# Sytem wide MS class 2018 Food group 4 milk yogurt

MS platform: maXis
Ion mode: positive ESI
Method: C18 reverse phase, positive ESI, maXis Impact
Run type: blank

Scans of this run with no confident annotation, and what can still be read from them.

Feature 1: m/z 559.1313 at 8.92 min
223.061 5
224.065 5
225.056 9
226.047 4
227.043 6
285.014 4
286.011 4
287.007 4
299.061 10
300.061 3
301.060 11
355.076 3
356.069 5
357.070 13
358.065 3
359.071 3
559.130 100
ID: Likely siloxane background ion. A better scan would help confirm this. Estimated probability 0.93.

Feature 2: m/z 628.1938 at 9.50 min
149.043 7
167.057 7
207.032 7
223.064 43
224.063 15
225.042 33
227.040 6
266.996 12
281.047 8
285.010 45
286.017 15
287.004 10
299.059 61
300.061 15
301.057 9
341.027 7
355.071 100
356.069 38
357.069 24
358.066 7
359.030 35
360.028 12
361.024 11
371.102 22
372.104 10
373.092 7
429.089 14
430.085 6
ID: Likely siloxane background ion. Estimated probability 0.95.

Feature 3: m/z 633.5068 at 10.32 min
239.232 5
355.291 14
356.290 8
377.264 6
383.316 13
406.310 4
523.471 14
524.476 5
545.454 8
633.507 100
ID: The ion is C37H70NaO6+. A better scan would help confirm this.

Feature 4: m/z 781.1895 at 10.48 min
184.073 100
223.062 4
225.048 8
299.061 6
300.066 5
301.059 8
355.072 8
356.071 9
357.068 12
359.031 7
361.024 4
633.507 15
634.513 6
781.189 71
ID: Likely siloxane background ion. A better scan would help confirm this. Estimated probability 0.93.

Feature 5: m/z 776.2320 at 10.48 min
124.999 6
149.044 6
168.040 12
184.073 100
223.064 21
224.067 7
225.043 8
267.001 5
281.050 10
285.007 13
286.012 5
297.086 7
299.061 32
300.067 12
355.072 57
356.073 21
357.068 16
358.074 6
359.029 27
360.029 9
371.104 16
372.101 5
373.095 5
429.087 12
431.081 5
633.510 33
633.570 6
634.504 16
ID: Likely siloxane background ion. A better scan would help confirm this. Estimated probability 0.93.

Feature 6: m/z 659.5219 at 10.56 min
95.085 2 C7H11+
211.206 3 C14H27O+
355.284 12 C21H39O4+
356.288 3
377.264 6
403.281 3 C23H40NaO4+
409.333 6 C25H45O4+
410.335 5
431.316 3
549.487 7
550.486 4
571.469 6 C35H64NaO4+ loss of C4H8O2
659.524 100 precursor
ID: Ion formula probably C39H72NaO6+.

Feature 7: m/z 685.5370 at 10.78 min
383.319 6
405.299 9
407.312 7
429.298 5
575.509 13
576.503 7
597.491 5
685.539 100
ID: The ion is C41H74NaO6+. A better scan would help confirm this.

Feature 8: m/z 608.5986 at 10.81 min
224.241 9
236.237 100 C16H30N+
237.240 17
250.256 8
251.254 5
254.247 18 C16H32NO+
255.253 7
256.261 5
268.265 6 C17H34NO+
590.589 9 C39H76NO2+ loss of H2O
ID: Tentatively the lipid Cer 39:1;O2 (C39H77NO3, [M+H]+). Estimated probability 0.66.
